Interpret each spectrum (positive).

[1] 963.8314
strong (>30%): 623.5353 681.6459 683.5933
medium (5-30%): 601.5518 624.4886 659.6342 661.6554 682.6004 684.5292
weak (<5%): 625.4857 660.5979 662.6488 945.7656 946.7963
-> Tentative composition C61H112NaO6+. Eluted at 29.0 min.

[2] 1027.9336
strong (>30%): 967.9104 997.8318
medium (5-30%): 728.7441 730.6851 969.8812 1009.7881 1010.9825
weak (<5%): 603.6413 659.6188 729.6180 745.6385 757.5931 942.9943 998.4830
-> Tentative composition C65H123N2O6+. This ion alone may not settle the call. Eluted at 29.4 min.

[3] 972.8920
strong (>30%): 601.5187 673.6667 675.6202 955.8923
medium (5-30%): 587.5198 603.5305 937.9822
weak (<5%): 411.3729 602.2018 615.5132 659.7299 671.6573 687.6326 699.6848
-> The ion is C62H118NO6+. Eluted at 29.2 min.

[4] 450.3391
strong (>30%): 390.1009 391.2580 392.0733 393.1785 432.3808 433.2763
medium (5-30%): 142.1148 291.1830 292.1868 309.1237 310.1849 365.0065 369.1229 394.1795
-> Tentative composition C26H45N2O4+. The selected precursor is its M+1 isotope peak. Eluted at 31.1 min.

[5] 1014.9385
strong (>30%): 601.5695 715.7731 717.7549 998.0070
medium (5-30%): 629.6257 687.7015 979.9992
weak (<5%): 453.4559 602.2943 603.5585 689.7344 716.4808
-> Tentative composition C65H124NO6+. Eluted at 29.9 min.

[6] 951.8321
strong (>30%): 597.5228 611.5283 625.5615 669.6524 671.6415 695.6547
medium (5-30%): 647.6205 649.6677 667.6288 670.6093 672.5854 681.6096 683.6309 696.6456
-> Tentative composition C60H112NaO6+. This ion alone may not settle the call. Eluted at 29.2 min.

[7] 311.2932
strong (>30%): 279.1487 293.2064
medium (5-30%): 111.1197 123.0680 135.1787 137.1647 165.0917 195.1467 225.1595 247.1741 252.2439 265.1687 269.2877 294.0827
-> Tentative composition C20H39O2+. Eluted at 10.9 min.

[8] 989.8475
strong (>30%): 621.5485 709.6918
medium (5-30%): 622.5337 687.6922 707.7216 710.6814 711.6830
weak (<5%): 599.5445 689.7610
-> The ion is C63H114NaO6+. This scan alone may not settle the call. Eluted at 29.0 min.

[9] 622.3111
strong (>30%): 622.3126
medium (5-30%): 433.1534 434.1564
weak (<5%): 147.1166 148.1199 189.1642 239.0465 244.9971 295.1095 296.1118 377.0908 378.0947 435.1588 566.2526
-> The ion is C33H51O7P2+. The selected precursor is its M+1 isotope peak. Eluted at 12.2 min.

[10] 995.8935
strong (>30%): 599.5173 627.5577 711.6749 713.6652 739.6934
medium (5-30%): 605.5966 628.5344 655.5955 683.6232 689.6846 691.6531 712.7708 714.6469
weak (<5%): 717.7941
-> Tentative composition C63H120NaO6+. This ion alone may not settle the call. Eluted at 30.4 min.

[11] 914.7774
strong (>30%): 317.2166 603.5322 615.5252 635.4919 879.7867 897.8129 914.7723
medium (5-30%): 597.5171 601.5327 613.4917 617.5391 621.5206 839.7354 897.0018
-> The ion is C57H104NO7+. This scan alone may not settle the call. Eluted at 25.7 min.

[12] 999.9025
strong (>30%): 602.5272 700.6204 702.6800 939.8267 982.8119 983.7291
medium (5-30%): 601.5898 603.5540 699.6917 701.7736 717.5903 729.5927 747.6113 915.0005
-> Tentative composition C63H119N2O6+. This ion alone may not settle the call. Eluted at 29.0 min.

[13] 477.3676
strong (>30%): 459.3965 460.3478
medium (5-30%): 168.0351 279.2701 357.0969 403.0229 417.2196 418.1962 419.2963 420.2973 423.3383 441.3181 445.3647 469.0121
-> Tentative composition C28H49N2O4+. Eluted at 13.2 min.

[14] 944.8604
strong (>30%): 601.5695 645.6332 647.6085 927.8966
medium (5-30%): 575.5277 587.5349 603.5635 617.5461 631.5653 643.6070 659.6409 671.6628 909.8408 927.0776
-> Tentative composition C60H114NO6+. Eluted at 28.8 min.

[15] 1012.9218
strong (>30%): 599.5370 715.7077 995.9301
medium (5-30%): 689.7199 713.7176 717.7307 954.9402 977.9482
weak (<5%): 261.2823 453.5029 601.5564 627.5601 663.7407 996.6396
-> Tentative composition C65H122NO6+. Eluted at 29.6 min.

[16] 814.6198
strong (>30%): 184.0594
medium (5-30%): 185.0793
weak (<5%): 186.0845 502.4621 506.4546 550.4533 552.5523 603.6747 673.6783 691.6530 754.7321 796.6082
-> A weak lead: PC 38:3, C46H86NO8P, [M+H]+. The selected precursor is its M+2 isotope peak. Eluted at 20.9 min.

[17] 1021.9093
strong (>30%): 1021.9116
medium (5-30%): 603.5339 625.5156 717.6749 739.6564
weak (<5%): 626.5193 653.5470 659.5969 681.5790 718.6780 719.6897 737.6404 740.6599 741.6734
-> C67H121O6+; most likely C67H120O6 as [M+H]+. No structure assigned. Eluted at 30.4 min.

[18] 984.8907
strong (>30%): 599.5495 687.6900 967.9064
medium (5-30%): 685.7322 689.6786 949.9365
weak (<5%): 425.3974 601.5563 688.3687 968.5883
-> Tentative composition C63H118NO6+. Eluted at 29.0 min.

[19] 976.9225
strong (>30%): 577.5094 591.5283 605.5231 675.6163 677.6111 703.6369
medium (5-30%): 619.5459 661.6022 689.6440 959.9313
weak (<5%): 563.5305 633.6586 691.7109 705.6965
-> The ion is C62H122NO6+. Eluted at 30.2 min.

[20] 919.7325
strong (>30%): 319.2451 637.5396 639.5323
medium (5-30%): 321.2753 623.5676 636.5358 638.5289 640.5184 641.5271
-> Tentative composition C57H100NaO7+. Eluted at 25.3 min.

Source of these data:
Sample origin: Homo sapiens
MS platform: LTQ Velos ETD
Study design: Plasma lipidomics (LC-MS/MS) of people in a rare undiagnosed disease network, their relatives and a reference population without known metabolic disease. The design supports comparing patient and family samples against reference individuals, with blanks and NIST plasma QCs monitoring data quality.
Sample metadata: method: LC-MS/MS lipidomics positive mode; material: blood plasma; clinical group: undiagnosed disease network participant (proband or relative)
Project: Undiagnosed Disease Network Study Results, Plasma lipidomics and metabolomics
